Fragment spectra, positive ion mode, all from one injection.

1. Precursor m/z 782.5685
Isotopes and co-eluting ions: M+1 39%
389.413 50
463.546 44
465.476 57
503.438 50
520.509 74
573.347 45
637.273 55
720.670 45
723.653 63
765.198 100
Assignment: Best ion formula, uncertain: C44H81NO8P+. A better scan would help confirm this. tR 5443 s. CE 35.

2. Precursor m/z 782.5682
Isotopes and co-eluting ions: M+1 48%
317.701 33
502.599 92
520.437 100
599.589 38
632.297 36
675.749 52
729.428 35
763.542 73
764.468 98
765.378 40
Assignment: Tentatively the lipid PC 36:4 (C44H80NO8P, [M+H]+). Some main peaks are unassigned, so the spectrum may be mixed. tR 5445 s. CE 35.

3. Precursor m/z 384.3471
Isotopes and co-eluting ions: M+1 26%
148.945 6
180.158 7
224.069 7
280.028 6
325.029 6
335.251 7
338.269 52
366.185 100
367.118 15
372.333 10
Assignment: Best ion formula, uncertain: C23H46NO3+. Some main peaks are unassigned, so the spectrum may be mixed. tR 5446 s. CE 35.

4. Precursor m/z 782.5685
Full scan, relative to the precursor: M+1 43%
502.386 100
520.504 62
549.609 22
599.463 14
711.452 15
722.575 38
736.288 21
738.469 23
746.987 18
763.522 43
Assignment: Best ion formula, uncertain: C44H81NO8P+. tR 5447 s. CE 35.

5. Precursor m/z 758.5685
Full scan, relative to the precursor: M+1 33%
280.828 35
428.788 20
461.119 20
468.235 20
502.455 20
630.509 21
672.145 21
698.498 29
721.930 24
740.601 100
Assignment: Best ion formula, uncertain: C42H81NO8P+. Some main peaks are unassigned, so the spectrum may be mixed. tR 5461 s. CE 35.

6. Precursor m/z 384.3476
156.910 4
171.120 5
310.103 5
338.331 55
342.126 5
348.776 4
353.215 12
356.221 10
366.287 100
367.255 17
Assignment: Best ion formula, uncertain: C23H46NO3+. A better scan would help confirm this. Some main peaks are unassigned, so the spectrum may be mixed. tR 5464 s. CE 35.

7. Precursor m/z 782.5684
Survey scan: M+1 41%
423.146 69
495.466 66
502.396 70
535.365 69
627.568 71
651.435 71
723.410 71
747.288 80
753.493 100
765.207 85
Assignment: Best ion formula, uncertain: C44H81NO8P+. A better scan would help confirm this. tR 5464 s. CE 35.

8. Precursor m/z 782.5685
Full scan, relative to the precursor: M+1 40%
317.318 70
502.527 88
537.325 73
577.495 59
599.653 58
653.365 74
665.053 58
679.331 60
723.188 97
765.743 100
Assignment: Best ion formula, uncertain: C44H81NO8P+. A better scan would help confirm this. Some main peaks are unassigned, so the spectrum may be mixed. tR 5467 s. CE 35.

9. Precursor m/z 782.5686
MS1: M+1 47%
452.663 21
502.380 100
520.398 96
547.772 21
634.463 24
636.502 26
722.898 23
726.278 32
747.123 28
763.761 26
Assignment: Tentatively the lipid PC 36:4 (C44H80NO8P, [M+H]+). tR 5469 s. CE 35.

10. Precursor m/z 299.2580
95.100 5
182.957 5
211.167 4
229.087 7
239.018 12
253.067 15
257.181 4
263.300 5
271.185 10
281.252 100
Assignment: Best ion formula, uncertain: C18H35O3+. The spectrum may be mixed. tR 5470 s. CE 35.

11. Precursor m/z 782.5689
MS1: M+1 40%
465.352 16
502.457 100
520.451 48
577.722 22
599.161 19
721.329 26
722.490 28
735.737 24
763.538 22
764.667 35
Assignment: Best ion formula, uncertain: C44H81NO8P+. tR 5471 s. CE 35.

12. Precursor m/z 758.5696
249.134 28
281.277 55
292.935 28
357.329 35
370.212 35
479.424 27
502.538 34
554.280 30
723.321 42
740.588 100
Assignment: Best ion formula, uncertain: C42H81NO8P+. Some main peaks are unassigned, so the spectrum may be mixed. The spectrum may be mixed. tR 5472 s. CE 35.

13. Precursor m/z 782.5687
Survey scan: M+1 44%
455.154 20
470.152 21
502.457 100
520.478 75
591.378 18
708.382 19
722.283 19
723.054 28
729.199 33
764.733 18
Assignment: Best ion formula, uncertain: C44H81NO8P+. tR 5473 s. CE 35.

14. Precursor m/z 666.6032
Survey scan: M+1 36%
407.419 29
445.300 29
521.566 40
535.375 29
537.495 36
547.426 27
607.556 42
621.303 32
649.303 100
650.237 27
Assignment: Best ion formula, uncertain: C41H80NO5+. Some main peaks are unassigned, so the spectrum may be mixed. tR 5484 s. CE 35.

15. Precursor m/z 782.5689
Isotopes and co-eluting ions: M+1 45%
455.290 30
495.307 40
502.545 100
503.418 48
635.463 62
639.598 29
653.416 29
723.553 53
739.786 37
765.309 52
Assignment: Tentatively the lipid PC 36:4 (C44H80NO8P, [M+H]+). tR 5493 s. CE 35.

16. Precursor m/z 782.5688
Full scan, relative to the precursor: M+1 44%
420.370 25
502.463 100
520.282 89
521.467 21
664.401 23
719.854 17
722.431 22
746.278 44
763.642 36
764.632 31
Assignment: Tentatively the lipid PC 36:4 (C44H80NO8P, [M+H]+). Some main peaks are unassigned, so the spectrum may be mixed. tR 5495 s. CE 35.

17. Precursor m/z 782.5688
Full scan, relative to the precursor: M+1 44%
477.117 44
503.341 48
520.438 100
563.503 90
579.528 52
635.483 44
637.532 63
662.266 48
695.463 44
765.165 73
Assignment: Best ion formula, uncertain: C44H81NO8P+. tR 5495 s. CE 35.

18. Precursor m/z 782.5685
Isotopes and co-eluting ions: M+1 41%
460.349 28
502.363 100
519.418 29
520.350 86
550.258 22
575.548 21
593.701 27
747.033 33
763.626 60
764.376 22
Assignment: Best ion formula, uncertain: C44H81NO8P+. tR 5497 s. CE 35.

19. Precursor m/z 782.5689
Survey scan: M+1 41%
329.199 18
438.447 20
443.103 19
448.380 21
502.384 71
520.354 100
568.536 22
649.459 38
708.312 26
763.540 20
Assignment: Tentatively the lipid PC 36:4 (C44H80NO8P, [M+H]+). tR 5499 s. CE 35.

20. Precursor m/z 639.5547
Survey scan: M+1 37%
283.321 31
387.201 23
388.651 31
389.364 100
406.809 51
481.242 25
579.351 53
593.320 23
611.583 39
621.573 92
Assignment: Best ion formula, uncertain: C39H75O6+. Some main peaks are unassigned, so the spectrum may be mixed. tR 5514 s. CE 35.

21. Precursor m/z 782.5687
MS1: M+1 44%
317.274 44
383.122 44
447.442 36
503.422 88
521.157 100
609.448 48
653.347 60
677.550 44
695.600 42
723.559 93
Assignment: Best ion formula, uncertain: C44H81NO8P+. tR 5519 s. CE 35.

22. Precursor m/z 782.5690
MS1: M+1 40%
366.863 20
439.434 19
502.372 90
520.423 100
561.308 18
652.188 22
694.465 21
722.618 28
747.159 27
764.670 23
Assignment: Best ion formula, uncertain: C44H81NO8P+. Some main peaks are unassigned, so the spectrum may be mixed. tR 5521 s. CE 35.

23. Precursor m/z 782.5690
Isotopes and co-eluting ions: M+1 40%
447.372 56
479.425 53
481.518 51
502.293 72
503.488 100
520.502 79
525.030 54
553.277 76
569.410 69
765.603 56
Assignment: Best ion formula, uncertain: C44H81NO8P+. tR 5522 s. CE 35.

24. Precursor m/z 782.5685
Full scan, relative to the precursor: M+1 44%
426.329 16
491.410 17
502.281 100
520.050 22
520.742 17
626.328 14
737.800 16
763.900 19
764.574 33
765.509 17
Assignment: Best ion formula, uncertain: C44H81NO8P+. Some main peaks are unassigned, so the spectrum may be mixed. tR 5524 s. CE 35.

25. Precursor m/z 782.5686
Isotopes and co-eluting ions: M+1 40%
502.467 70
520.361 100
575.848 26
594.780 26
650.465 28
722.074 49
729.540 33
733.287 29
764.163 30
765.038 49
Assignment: Best ion formula, uncertain: C44H81NO8P+. tR 5526 s. CE 35.

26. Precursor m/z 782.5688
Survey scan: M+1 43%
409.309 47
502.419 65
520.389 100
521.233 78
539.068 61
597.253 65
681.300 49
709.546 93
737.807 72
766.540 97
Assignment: Best ion formula, uncertain: C44H81NO8P+. Some main peaks are unassigned, so the spectrum may be mixed. tR 5543 s. CE 35.

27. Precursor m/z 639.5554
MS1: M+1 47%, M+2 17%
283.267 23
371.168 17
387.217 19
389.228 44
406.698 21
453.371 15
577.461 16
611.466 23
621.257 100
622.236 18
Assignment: Best ion formula, uncertain: C39H75O6+. A better scan would help confirm this. Some main peaks are unassigned, so the spectrum may be mixed. tR 5544 s. CE 35.

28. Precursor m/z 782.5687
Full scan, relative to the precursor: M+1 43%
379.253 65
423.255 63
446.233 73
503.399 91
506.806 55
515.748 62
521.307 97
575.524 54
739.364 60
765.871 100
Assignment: Best ion formula, uncertain: C44H81NO8P+. A better scan would help confirm this. tR 5545 s. CE 35.

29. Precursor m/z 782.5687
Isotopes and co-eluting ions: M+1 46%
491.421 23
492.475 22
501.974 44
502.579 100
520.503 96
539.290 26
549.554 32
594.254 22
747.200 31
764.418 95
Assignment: Best ion formula, uncertain: C44H81NO8P+. Some main peaks are unassigned, so the spectrum may be mixed. tR 5548 s. CE 35.

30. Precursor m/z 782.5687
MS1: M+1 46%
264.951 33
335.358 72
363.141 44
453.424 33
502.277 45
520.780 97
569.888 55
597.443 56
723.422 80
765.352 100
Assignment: Best ion formula, uncertain: C44H81NO8P+. Some main peaks are unassigned, so the spectrum may be mixed. tR 5548 s. CE 35.

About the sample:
MS platform: LTQ-FT (Thermo Fisher Scientific)
This injection: a blank or control run
Project: LC-MS analysis of parsley
